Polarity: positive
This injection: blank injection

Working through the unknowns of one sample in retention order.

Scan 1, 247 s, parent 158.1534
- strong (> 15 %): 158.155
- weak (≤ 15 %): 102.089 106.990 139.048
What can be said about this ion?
Composition C9H20NO+; not identified further. This scan alone may not settle the call.

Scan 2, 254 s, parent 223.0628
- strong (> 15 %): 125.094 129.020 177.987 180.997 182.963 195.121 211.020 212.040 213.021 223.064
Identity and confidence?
Reads as siloxane background ion. This scan alone may not settle the call. Confidence 0.93.

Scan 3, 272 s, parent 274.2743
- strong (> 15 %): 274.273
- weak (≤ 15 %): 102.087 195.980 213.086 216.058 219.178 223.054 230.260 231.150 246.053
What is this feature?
Tentative composition C16H36NO2+.

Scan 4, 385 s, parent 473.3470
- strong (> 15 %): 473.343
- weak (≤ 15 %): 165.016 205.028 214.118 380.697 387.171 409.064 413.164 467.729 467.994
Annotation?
Tentative composition C24H50NaO7+. This scan alone may not settle the call.

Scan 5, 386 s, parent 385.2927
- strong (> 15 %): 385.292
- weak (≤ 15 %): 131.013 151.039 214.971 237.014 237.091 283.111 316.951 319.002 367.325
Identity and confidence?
Tentative composition C20H42NaO5+. This scan alone may not settle the call.

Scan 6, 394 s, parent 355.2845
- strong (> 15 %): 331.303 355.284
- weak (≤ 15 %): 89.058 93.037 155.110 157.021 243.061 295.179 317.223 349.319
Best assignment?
Tentative composition C21H39O4+. This scan alone may not settle the call.

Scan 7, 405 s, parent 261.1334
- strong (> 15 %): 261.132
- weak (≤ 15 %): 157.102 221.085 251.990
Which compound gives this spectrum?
Tentative composition C12H21O6+.

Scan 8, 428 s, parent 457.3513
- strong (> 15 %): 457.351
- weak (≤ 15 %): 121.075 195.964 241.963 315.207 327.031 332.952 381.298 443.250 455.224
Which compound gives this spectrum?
Tentative composition C24H50NaO6+. This ion alone may not settle the call.

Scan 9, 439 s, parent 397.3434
- strong (> 15 %): 114.053 131.082 [C5H11N2O2+] 397.341 [C23H45N2O3+ precursor]
- weak (≤ 15 %): 130.101 169.106 212.912 249.949 281.215 284.139 322.987
Best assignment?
C23H45N2O3+; most likely C23H44N2O3 as [M+H]+. No structure assigned. This scan alone may not settle the call. Confidence 0.71.
Ranked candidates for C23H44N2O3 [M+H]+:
- CCCCCCCCCCCCCCCCCC(=O)NCCN1CCOC1=O (in silico): 0.10
- something else: 0.90

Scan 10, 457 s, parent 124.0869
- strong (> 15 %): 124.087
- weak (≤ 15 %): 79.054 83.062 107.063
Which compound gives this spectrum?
Composition C6H10N3+; not identified further.

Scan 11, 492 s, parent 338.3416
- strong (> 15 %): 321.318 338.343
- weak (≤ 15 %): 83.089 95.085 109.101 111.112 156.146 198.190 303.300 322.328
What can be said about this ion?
Composition C22H44NO+; not identified further.

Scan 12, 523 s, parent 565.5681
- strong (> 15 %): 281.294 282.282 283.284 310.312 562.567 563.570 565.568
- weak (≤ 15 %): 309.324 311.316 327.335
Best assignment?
Composition C36H73N2O2+; not identified further. This scan alone may not settle the call.

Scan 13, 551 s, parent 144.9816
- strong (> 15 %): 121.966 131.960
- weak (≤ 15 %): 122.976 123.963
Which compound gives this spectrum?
Reads as inorganic or metal-containing ion. Confidence 0.80.

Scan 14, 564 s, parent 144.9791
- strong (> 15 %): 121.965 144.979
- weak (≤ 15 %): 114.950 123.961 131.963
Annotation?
Reads as inorganic or metal-containing ion. This scan alone may not settle the call. Confidence 0.74.

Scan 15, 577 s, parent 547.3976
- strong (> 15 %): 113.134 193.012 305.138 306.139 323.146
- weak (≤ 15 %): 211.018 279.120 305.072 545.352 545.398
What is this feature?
Tentative composition C33H55O6+.
